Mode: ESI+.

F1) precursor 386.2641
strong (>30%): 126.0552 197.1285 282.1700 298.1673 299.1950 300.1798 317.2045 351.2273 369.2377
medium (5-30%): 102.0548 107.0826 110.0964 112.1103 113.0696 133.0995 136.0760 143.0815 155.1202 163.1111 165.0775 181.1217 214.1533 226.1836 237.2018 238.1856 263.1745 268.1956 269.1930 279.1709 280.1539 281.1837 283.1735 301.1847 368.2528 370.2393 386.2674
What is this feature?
Ion formula probably C19H36N3O5+. Estimated probability 0.56. RT 153 s.
Peaks:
- 102.0548: C4H8NO2+
- 110.0964: C7H12N+
- 126.0552: C6H8NO2+
- 136.0760: C8H10NO+
- 143.0815: C6H11N2O2+
- 163.1111: C11H15O+
- 181.1217: C11H17O2+
- 197.1285: C10H17N2O2+
- 282.1700: C15H24NO4+
- 300.1798: C15H26NO5+
- 351.2273: C19H31N2O4+
- 368.2528: C19H34N3O4+
- 369.2377: C19H33N2O5+
- 386.2674: precursor

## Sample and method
Sample origin: Mus musculus
Mass spectrometer: impact
This injection: health: healthy; extract: methanol-water (1:1); material: caecum tissue; method: C18 RP-UHPLC, Bruker Maxis Impact, positive ESI
Data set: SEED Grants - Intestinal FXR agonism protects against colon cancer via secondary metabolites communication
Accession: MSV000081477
